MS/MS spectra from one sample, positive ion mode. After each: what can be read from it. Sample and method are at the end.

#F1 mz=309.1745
95.086	100	C7H11+
109.102	81	C8H13+
81.071	61	C6H9+
83.086	44	C6H11+
97.102	41	C7H13+
123.117	40	C9H15+
193.196	27
137.133	21	C10H17+
111.118	17	C8H15+
211.206	17	C14H27O+ loss of H2O4S
-> Tentative composition C14H29O5S+. This ion alone may not settle the call. Elutes at 5.7 min.

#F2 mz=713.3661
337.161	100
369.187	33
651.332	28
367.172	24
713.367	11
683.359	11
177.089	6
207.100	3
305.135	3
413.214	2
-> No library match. Formula candidates: C41H54NaO9+ (97% of fragment height). Elutes at 6.6 min.

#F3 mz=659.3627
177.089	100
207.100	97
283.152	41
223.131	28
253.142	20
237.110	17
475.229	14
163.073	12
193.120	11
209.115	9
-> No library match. No formula scored well. Elutes at 6.5 min.

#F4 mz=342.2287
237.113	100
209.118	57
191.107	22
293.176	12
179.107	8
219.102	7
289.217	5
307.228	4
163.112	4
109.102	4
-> Likely formula C18H28O5 ([M+NH4]+, ion C18H32NO5+). Some main peaks are unassigned, so the spectrum may be mixed. Elutes at 6.6 min.

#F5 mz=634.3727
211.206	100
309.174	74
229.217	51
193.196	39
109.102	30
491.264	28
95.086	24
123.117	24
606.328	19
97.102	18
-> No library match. Formula candidates: C33H52N3O9+ (95% of fragment height). Fragments with one fitting formula: 123.117 C9H15+, 109.102 C8H13+, 97.102 C7H13+, 95.086 C7H11+. Elutes at 5.9 min.

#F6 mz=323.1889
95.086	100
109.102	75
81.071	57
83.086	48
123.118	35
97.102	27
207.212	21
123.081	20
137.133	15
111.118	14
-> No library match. Formula candidates: C15H31O5S+ (95% of fragment height); C18H28ClN2O+ (96% of fragment height). Fragments with one fitting formula: 137.133 C10H17+, 123.118 C9H15+, 123.081 C8H11O+, 111.118 C8H15+, 109.102 C8H13+, 97.102 C7H13+, 95.086 C7H11+, 83.086 C6H11+, 81.071 C6H9+. Elutes at 6.3 min.

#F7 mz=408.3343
89.061	100
195.124	74	C8H19O5+
133.087	60
197.191	50	C13H25O+
391.307	42	C21H43O6+ loss of NH3
109.102	34	C8H13+
179.180	26	C13H23+
95.086	24	C7H11+
123.118	24	C9H15+
97.102	16	C7H13+
-> Likely formula C21H42O6 ([M+NH4]+, ion C21H46NO6+). Elutes at 6.4 min.

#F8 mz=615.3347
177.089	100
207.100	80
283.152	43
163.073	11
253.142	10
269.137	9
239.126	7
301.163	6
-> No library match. No formula scored well. Elutes at 5.7 min.

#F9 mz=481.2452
249.124	100	C13H17N2O3+
310.192	39	C19H24N3O+
153.066	28	C7H9N2O2+
221.129	27	C12H17N2O2+
269.129	26	C16H17N2O2+
338.187	17	C20H24N3O2+
241.134	13	C15H17N2O+
213.140	9	C14H17N2+
130.066	4	C9H8N+
184.113	4
-> Likely formula C26H32N4O5 ([M+H]+, ion C26H33N4O5+). Elutes at 6.3 min.

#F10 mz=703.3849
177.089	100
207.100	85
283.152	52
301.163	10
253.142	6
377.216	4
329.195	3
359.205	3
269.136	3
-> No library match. Formula candidates: C40H56NaO9+ (100% of fragment height). Elutes at 6.4 min.

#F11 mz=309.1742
109.102	100	C8H13+
95.086	92	C7H11+
81.071	78	C6H9+
123.117	63	C9H15+
97.102	49	C7H13+
211.206	48	C14H27O+ loss of H2O4S
193.196	48
83.086	32	C6H11+
137.133	29	C10H17+
111.118	25	C8H15+
-> Tentative composition C14H29O5S+. This ion alone may not settle the call. Elutes at 5.9 min.

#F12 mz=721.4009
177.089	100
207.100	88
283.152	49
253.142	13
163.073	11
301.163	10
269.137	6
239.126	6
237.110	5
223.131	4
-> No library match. No formula scored well. Elutes at 6.4 min.

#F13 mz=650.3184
650.318	100	precursor
334.211	39
339.096	11
507.260	9	C26H36N4NaO5+
622.323	5	C31H45N5NaO7+ loss of CO
553.266	4	C27H38N4NaO7+ loss of C5H7NO
242.043	4	C11H9NNaO4+
335.195	3
289.190	2	C15H26N2NaO2+
316.200	2
-> Tentative composition C32H45N5NaO8+. Elutes at 5.9 min.

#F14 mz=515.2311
283.109	100	C16H15N2O3+
255.114	62	C15H15N2O2+
344.177	54	C22H22N3O+
303.114	42	C19H15N2O2+
515.228	35	precursor
372.172	21	C23H22N3O2+
275.119	20	C18H15N2O+
218.097	16	C16H12N+
247.124	15	C17H15N2+
400.167	7	C24H22N3O3+
-> Likely formula C29H30N4O5 ([M+H]+, ion C29H31N4O5+). Likely class: Carboxylic acids and derivatives. Elutes at 6.4 min.

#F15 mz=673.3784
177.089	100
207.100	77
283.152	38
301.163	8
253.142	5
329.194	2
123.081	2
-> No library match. No formula scored well. Elutes at 6.6 min.

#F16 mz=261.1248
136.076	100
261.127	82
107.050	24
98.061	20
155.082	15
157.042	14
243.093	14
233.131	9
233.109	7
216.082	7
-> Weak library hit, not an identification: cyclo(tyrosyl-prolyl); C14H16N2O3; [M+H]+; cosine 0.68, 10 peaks. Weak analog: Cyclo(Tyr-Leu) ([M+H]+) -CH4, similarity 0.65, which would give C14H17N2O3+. Formula candidates: C14H17N2O3+ (68% of fragment height). Fragments with one fitting formula: 155.082 C7H11N2O2+, 136.076 C8H10NO+, 107.050 C7H7O+, 98.061 C5H8NO+. Commonly read as 136.076 (tyrosine immonium), though other structures fit. Elutes at 6.7 min.

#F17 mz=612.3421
116.071	100	C5H10NO2+
196.170	94	C12H22NO+
159.092	82	C10H11N2+
86.097	55	C5H12N+
257.129	43	C15H17N2O2+
224.165	41	C13H22NO2+
243.171	36	C12H23N2O3+
311.234	34	C17H31N2O3+
594.330	26	C32H44N5O6+ loss of H2O
612.341	25	precursor
-> Tentative composition C32H46N5O7+. Elutes at 6.1 min.

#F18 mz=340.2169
225.222	100
109.102	76	C8H13+
95.086	66	C7H11+
207.212	57
123.118	51	C9H15+
97.102	45	C7H13+
81.071	41	C6H9+
137.133	25	C10H17+
111.118	25	C8H15+
83.086	19	C6H11+
-> Likely formula C15H30O5S ([M+NH4]+, ion C15H34NO5S+). Elutes at 6.2 min.

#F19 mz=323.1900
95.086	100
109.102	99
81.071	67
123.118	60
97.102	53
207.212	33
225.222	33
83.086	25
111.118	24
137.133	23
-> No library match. Formula candidates: C15H31O5S+ (88% of fragment height). If right, neutral C15H30O5S, [M+H]+. If C15H31O5S+: assigned ions: 225.222 C15H29O+, 137.133 C10H17+, 123.118 C9H15+, 111.118 C8H15+, 109.102 C8H13+, 97.102 C7H13+, 95.086 C7H11+, 83.086 C6H11+, 81.071 C6H9+. Elutes at 6.4 min.

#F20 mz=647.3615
207.100	100	C8H11N6O+
177.089	92	C7H9N6+
195.100	73	C7H11N6O+
283.152	53
165.089	52	C6H9N6+
237.110	30
253.141	28
223.131	24
239.126	20
313.163	18
-> Tentative composition C24H47N12O9+. Elutes at 5.9 min.
Possible structures for C24H46N12O9 [M+H]+ (probability): COCN(COC)c1nc(NCOCNc2nc(N(COC)COC)nc(N(COC)COC)n2)nc(N(COC)COC)n1 0.33; not listed 0.67

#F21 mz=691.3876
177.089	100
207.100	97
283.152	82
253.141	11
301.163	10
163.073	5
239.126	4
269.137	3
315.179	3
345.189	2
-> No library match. Formula candidates: C32H60NaO14+ (100% of fragment height). Elutes at 6.7 min.

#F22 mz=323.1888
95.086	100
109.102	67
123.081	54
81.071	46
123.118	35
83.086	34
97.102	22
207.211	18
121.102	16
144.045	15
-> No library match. No formula scored well. Fragments with one fitting formula: 123.118 C9H15+, 123.081 C8H11O+, 121.102 C9H13+, 109.102 C8H13+, 97.102 C7H13+, 95.086 C7H11+, 83.086 C6H11+, 81.071 C6H9+. Elutes at 6.1 min.

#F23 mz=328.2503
235.134	100
137.097	85	C9H13O+
109.102	81	C8H13+
311.222	78	C18H31O4+ loss of NH3
201.113	70	C10H17O4+
293.212	68	C18H29O3+ loss of H2O + NH3
123.081	57	C8H11O+
275.202	52	C18H27O2+ loss of 2 H2O + NH3
253.181	48	C15H25O3+ loss of C3H9NO
293.176	48
-> Tentative composition C18H34NO4+. This ion alone may not settle the call. Elutes at 6.2 min.

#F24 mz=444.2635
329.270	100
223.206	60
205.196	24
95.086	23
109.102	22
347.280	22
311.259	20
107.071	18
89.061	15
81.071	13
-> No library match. No formula scored well. Fragments with one fitting formula: 109.102 C8H13+, 107.071 C4H11O3+, 95.086 C7H11+, 89.061 C4H9O2+, 81.071 C6H9+. Commonly read as 89.061 (polyethylene glycol unit), though other structures fit. Elutes at 6.0 min.

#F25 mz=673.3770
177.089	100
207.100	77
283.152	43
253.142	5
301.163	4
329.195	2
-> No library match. Formula candidates: C32H58NaO13+ (100% of fragment height); C36H58NaO8S+ (100% of fragment height). Elutes at 6.2 min.

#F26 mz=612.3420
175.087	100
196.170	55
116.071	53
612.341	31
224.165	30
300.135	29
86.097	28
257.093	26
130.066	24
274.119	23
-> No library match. No formula scored well. Fragments with one fitting formula: 130.066 C9H8N+, 116.071 C5H10NO2+, 86.097 C5H12N+. Commonly read as 130.066 (indole methylene), 86.097 (leucine or isoleucine immonium), though other structures fit. Elutes at 5.9 min.

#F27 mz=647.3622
177.089	100	C7H9N6+
207.100	91	C8H11N6O+
283.152	58
163.073	16	C6H7N6+
301.163	14
269.137	10
253.142	9
239.126	8	C9H15N6O2+
195.100	5	C7H11N6O+
315.179	4
-> Tentative composition C24H47N12O9+. Elutes at 5.7 min.
Possible structures for C24H46N12O9 [M+H]+ (probability): COCN(COC)c1nc(NCOCNc2nc(N(COC)COC)nc(N(COC)COC)n2)nc(N(COC)COC)n1 0.33; not listed 0.67

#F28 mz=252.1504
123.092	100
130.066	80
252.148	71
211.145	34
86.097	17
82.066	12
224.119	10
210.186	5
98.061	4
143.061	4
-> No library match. No formula scored well. Losses from the precursor: C2H4 to 224.119. Fragments with one fitting formula: 130.066 C9H8N+, 86.097 C5H12N+, 82.066 C5H8N+. Commonly read as 130.066 (indole methylene), 86.097 (leucine or isoleucine immonium), though other structures fit. Elutes at 5.7 min.

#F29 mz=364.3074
223.207	100
329.270	73	C19H37O4+ loss of H2O + NH3
95.086	45	C7H11+
205.196	43
109.102	43	C8H13+
89.061	33
107.071	29	C4H11O3+
81.071	27	C6H9+
311.259	20	C19H35O3+ loss of 2 H2O + NH3
135.117	20	C10H15+
-> Tentative composition C19H42NO5+. Elutes at 6.0 min.

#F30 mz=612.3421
175.087	100	C10H11N2O+
196.170	64	C12H22NO+
116.071	57	C5H10NO2+
612.341	39	precursor
224.165	34	C13H22NO2+
86.097	33	C5H12N+
300.135	32	C16H18N3O3+
257.093	26	C14H13N2O3+
274.119	25	C14H16N3O3+
130.066	23	C9H8N+
-> Tentative composition C32H46N5O7+. This scan alone may not settle the call. Elutes at 6.0 min.

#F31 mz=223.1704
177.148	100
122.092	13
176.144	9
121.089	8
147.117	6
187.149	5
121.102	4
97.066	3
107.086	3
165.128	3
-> Tentative composition C14H23O2+. Some main peaks are unassigned, so the spectrum may be mixed. Elutes at 6.4 min.

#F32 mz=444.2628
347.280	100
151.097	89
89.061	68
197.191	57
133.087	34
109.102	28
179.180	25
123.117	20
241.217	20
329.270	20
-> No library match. No formula scored well. Fragments with one fitting formula: 133.087 C6H13O3+, 123.117 C9H15+, 109.102 C8H13+, 89.061 C4H9O2+. Commonly read as 133.087 (polyethylene glycol unit), 89.061 (polyethylene glycol unit), though other structures fit. Elutes at 6.3 min.

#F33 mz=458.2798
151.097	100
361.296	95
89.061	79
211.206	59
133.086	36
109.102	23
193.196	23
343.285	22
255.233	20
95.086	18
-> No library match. Formula candidates: C20H44NO8S+ (93% of fragment height). Fragments with one fitting formula: 133.086 C6H13O3+, 109.102 C8H13+, 95.086 C7H11+, 89.061 C4H9O2+. Commonly read as 133.086 (polyethylene glycol unit), 89.061 (polyethylene glycol unit), though other structures fit. Elutes at 6.7 min.

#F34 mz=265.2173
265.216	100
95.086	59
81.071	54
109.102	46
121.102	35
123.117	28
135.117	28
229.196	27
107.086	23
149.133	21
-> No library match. No formula scored well. Losses from the precursor: 2 H2O to 229.196. Fragments with one fitting formula: 149.133 C11H17+, 135.117 C10H15+, 123.117 C9H15+, 121.102 C9H13+, 109.102 C8H13+, 107.086 C8H11+, 95.086 C7H11+, 81.071 C6H9+. Elutes at 6.0 min.

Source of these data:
Listed for the study as a whole: Epicoccum, Bacillus
Acquired on: Q Exactive
Study design: Crude extracts of fungal and bacterial strains isolated from citrus trees under high citrus greening (HLB) pressure were profiled by LC-MS. All strains inhibited Liberibacter crescens in vitro. The design has no replicated comparison groups.
Preparation in this study: Crude extracts of 1 L cultures grown for 1 week; analysed on a Q Exactive mass spectrometer.
Run details: material: crude extract of culture; time: 1 week
Title: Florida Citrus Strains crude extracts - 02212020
Keywords: citrus
